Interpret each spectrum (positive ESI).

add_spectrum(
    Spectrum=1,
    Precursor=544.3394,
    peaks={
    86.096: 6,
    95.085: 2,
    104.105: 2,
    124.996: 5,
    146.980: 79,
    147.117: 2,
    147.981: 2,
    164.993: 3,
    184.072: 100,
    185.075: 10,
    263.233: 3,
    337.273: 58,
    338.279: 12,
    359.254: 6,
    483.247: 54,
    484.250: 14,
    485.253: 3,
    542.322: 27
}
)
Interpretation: Probably LPC 20:4, C28H50NO7P, as [M+H]+. It comes off at 13.2 min.

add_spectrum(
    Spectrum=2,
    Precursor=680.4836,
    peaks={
    383.137: (7, "C22H24O4P+"),
    439.201: (18, "C26H32O4P+"),
    440.206: 6,
    495.265: (90, "C30H40O4P+"),
    496.268: 27,
    497.280: 4,
    551.327: (100, "C34H48O4P+"),
    552.331: 30,
    553.332: 7,
    607.393: 87,
    608.396: 36,
    609.399: 11,
    663.454: (49, "C42H64O4P+ (loss of NH3)"),
    664.461: 24,
    665.465: 6,
    677.492: 6
}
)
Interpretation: Likely Tris(2,4-di-tert-butylphenyl)phosphate, CC(C)(C)c1ccc(OP(=O)(Oc2ccc(C(C)(C)C)cc2C(C)(C)C)Oc2ccc(C(C)(C)C)cc2C(C)(C)C)c(C(C)(C)C)c1 (C42H63O4P, [M+NH4]+). Class: Organic phosphoric acids and derivatives. It comes off at 11.8 min.
Possible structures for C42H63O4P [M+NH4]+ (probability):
Tris(2,4-di-tert-butylphenyl)phosphate, CC(C)(C)c1ccc(OP(=O)(Oc2ccc(C(C)(C)C)cc2C(C)(C)C)Oc2ccc(C(C)(C)C)cc2C(C)(C)C)c(C(C)(C)C)c1: 0.80
none of these: 0.20

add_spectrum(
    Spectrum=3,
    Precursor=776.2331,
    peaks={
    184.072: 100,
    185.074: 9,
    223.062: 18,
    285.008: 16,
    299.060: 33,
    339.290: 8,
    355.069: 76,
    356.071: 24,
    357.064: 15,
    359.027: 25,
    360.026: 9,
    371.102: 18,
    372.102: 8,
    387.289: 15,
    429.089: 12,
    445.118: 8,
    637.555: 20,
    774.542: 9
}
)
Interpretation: Reads as siloxane background ion. It comes off at 10.5 min.

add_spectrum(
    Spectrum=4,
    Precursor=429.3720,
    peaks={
    109.102: (5, "C8H13+"),
    137.095: (6, "C9H13O+"),
    149.095: (14, "C10H13O+"),
    151.073: (10, "C9H11O2+"),
    163.111: (14, "C11H15O+"),
    165.089: (100, "C10H13O2+"),
    166.092: 14,
    167.070: 16,
    175.110: (8, "C12H15O+"),
    177.090: (19, "C11H13O2+"),
    179.106: (5, "C11H15O2+"),
    187.108: 5,
    191.105: (18, "C12H15O2+"),
    193.083: 4,
    201.125: (8, "C14H17O+"),
    205.120: (15, "C13H17O2+"),
    219.138: (8, "C14H19O2+"),
    429.372: (14, "C29H49O2+ (precursor)")
}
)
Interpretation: Tentative composition C29H49O2+. It comes off at 10.6 min.
Possible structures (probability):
Cc1c(C)c2c(c(C)c1O)C=CC(C)(CCCC(C)CCCC(C)CCCC(C)C)O2 as [M+H]+: 0.30
Tocopherylquinone, CC1=C(C)C(=O)C(CCC(C)(O)CCCC(C)CCCC(C)CCCC(C)C)=C(C)C1=O as [M+H-H2O]+: 0.07
none of these: 0.63

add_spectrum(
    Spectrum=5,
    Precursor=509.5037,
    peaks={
    226.216: (30, "C14H28NO+"),
    227.221: 7,
    243.240: (6, "C14H31N2O+"),
    253.261: (8, "C16H33N2+"),
    254.247: (100, "C16H32NO+"),
    255.251: 22,
    256.258: 4,
    271.272: (11, "C16H35N2O+"),
    272.275: 5,
    281.293: (11, "C18H37N2+"),
    282.278: (98, "C18H36NO+"),
    283.283: 25,
    299.304: (12, "C18H39N2O+"),
    309.331: 6,
    310.310: (36, "C20H40NO+"),
    311.311: 9,
    327.337: (4, "C20H43N2O+"),
    509.499: (4, "C32H65N2O2+ (precursor)")
}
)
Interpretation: Tentatively N-[2-(tetradecanoylamino)ethyl]hexadecanamide, CCCCCCCCCCCCCCCC(=O)NCCNC(=O)CCCCCCCCCCCCC or a related isomer (C32H64N2O2, [M+H]+). Class: Fatty Acyls. It comes off at 11.2 min.
Possible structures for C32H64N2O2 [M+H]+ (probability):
N-[2-(tetradecanoylamino)ethyl]hexadecanamide, CCCCCCCCCCCCCCCC(=O)NCCNC(=O)CCCCCCCCCCCCC: 0.50
none of these: 0.50

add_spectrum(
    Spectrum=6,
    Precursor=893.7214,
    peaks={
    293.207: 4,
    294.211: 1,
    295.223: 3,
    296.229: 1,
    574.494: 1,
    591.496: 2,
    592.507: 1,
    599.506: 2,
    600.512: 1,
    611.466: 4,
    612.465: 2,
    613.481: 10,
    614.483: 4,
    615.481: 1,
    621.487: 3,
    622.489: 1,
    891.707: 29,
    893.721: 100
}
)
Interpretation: Composition C55H98NaO7+; not identified further. It comes off at 12.3 min.

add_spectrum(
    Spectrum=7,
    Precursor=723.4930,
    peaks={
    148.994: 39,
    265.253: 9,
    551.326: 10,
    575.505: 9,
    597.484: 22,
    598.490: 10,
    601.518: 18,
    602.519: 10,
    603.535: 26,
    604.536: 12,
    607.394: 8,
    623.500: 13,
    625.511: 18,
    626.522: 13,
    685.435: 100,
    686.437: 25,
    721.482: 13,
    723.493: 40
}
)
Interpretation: Tentative composition C39H73NaO8P+. It comes off at 11.7 min.

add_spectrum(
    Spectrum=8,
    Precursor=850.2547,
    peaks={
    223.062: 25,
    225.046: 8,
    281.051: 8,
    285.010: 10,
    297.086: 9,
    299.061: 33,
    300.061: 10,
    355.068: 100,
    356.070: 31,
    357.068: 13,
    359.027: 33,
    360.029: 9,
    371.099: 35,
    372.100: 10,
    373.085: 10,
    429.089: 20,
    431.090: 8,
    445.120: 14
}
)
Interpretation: Reads as siloxane background ion. It comes off at 10.9 min.

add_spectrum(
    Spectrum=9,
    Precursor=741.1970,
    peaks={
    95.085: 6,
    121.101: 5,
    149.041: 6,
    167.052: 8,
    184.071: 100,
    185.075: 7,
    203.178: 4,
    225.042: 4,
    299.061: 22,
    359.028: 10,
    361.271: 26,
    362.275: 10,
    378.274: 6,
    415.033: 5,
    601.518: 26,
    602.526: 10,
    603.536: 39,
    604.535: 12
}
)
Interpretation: Reads as siloxane background ion. This scan alone may not settle the call. It comes off at 10.5 min.

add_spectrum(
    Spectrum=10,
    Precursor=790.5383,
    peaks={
    120.964: 8,
    164.008: (10, "C4H7NO4P+"),
    184.072: (100, "C5H15NO4P+"),
    185.073: 8,
    186.077: 2,
    583.507: 2,
    603.527: 2,
    627.532: (9, "C41H71O4+"),
    628.536: 3,
    649.513: (16, "C43H69O4+"),
    650.520: (9, "C39H73NO4P+"),
    651.515: 3,
    747.490: (7, "C43H72O8P+ (loss of C2H5N)"),
    748.494: 5,
    787.597: 2,
    788.551: 3,
    788.609: 5,
    790.539: (16, "C45H77NO8P+ (precursor)")
}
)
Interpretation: Tentative composition C45H77NO8P+. Class: Glycerophospholipids. It comes off at 11.2 min.

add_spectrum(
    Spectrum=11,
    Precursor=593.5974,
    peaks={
    282.273: 3,
    309.326: (15, "C20H41N2+"),
    310.309: (100, "C20H40NO+"),
    311.312: 24,
    327.335: (33, "C20H43N2O+"),
    328.340: 5,
    338.338: 4,
    593.597: (7, "C38H77N2O2+ (precursor)")
}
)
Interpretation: [M+H]+ of C38H76N2O2; probably CCCCCCCCCCCCCCCCCC(=O)NCCNC(=O)CCCCCCCCCCCCCCCCC or a near isomer. Class: Fatty Acyls. It comes off at 11.9 min.
Possible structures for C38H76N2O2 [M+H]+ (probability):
CCCCCCCCCCCCCCCCCC(=O)NCCNC(=O)CCCCCCCCCCCCCCCCC: 0.75
none of these: 0.25

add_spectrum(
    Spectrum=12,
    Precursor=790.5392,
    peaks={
    120.966: (13, "C2H2O4P+"),
    125.082: 5,
    146.980: 10,
    164.008: (21, "C4H7NO4P+"),
    184.073: 100,
    185.071: 5,
    341.300: (5, "C21H41O3+"),
    627.535: (14, "C41H71O4+"),
    628.540: 6,
    649.521: 36,
    650.518: (11, "C39H73NO4P+"),
    651.521: 6,
    729.485: (8, "C43H70O7P+ (loss of C2H7NO)"),
    730.484: 6,
    747.494: (24, "C43H72O8P+ (loss of C2H5N)"),
    748.490: (7, "C42H71NO8P+ (loss of C3H6)"),
    788.554: 9,
    790.532: (38, "C45H77NO8P+ (precursor)")
}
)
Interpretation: Tentative composition C45H77NO8P+. Class: Glycerophospholipids. It comes off at 11.9 min.

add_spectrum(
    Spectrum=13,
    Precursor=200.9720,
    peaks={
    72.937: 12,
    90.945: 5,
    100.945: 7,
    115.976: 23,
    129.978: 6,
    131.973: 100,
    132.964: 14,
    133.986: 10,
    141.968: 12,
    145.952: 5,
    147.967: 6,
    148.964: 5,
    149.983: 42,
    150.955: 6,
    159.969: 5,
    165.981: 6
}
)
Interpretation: Reads as inorganic or metal-containing ion. It comes off at 13.4 min.

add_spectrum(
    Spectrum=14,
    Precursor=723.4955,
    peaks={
    95.085: (5, "C7H11+"),
    109.100: (5, "C8H13+"),
    120.965: 10,
    135.114: 8,
    148.995: 8,
    337.273: (100, "C21H37O3+"),
    338.276: 16,
    361.270: (9, "C23H37O3+"),
    390.278: 15,
    585.523: (17, "C39H69O3+"),
    586.524: 8,
    603.536: (17, "C39H71O4+"),
    604.539: 11,
    623.501: (6, "C41H67O4+ (loss of H5O4P)"),
    625.514: (14, "C41H69O4+ (loss of H3PO4)"),
    626.521: 7,
    679.461: (5, "C39H68O7P+ (loss of C2H4O)"),
    723.495: (10, "C41H72O8P+ (precursor)")
}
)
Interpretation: C41H72O8P+; most likely C41H71O8P as [M+H]+. No structure assigned. Class: Glycerophospholipids. It comes off at 10.6 min.

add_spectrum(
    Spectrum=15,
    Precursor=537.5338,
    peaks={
    281.294: (14, "C18H37N2+"),
    282.278: (100, "C18H36NO+"),
    283.282: 20,
    299.304: (22, "C18H39N2O+"),
    300.309: 6,
    537.537: (3, "C34H69N2O2+ (precursor)")
}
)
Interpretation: Tentatively N-[2-(hexadecanoylamino)ethyl]hexadecanamide, CCCCCCCCCCCCCCCC(=O)NCCNC(=O)CCCCCCCCCCCCCCC or a related isomer (C34H68N2O2, [M+H]+). Class: Fatty Acyls. It comes off at 12.0 min.
Possible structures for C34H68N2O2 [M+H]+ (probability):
N-[2-(hexadecanoylamino)ethyl]hexadecanamide, CCCCCCCCCCCCCCCC(=O)NCCNC(=O)CCCCCCCCCCCCCCC: 0.68
none of these: 0.32

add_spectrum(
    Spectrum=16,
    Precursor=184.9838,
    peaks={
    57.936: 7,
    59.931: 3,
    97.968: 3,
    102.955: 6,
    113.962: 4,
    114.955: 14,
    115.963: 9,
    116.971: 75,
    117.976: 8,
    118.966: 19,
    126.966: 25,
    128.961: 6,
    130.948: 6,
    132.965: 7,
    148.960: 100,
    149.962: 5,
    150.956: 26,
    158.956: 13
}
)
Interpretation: Reads as inorganic or metal-containing ion. It comes off at 13.2 min.

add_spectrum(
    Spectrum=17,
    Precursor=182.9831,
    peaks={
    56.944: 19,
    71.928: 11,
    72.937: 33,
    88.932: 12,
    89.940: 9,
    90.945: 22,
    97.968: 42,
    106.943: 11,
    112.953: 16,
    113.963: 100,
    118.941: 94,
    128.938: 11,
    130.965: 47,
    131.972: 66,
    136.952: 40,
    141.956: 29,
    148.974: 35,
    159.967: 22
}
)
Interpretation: Reads as inorganic or metal-containing ion. It comes off at 13.5 min.

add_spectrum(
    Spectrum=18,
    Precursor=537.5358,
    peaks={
    281.294: (18, "C18H37N2+"),
    282.279: (100, "C18H36NO+"),
    283.280: 13,
    299.305: (19, "C18H39N2O+"),
    300.304: 5,
    318.795: 4,
    363.173: 5,
    363.795: 6,
    381.797: 8,
    426.796: 6
}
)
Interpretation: Tentatively N-[2-(hexadecanoylamino)ethyl]hexadecanamide, CCCCCCCCCCCCCCCC(=O)NCCNC(=O)CCCCCCCCCCCCCCC or a related isomer (C34H68N2O2, [M+H]+). Class: Fatty Acyls. It comes off at 10.8 min.
Possible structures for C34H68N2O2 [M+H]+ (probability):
N-[2-(hexadecanoylamino)ethyl]hexadecanamide, CCCCCCCCCCCCCCCC(=O)NCCNC(=O)CCCCCCCCCCCCCCC: 0.38
none of these: 0.62

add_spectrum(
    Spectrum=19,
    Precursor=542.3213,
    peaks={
    124.998: 3,
    146.981: 14,
    184.072: 100,
    185.079: 3,
    337.274: 12,
    483.248: (8, "C23H41NaO7P+ (loss of C3H9N)"),
    542.321: (3, "C26H50NNaO7P+ (precursor)")
}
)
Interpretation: Tentative composition C26H50NNaO7P+. Class: Glycerophospholipids. It comes off at 13.2 min.

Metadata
Source given for the study: food metagenome
Acquired on: maXis
Preparation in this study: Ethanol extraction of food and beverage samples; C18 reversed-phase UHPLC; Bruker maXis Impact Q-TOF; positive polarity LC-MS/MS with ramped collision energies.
Sample metadata: method: C18 RP-UHPLC, Bruker maXis Impact Q-TOF, positive mode LC-MS/MS; material: food and beverage; extract: ethanol
Title: Global Foodomics dataset 3500
Keywords: food
Accession: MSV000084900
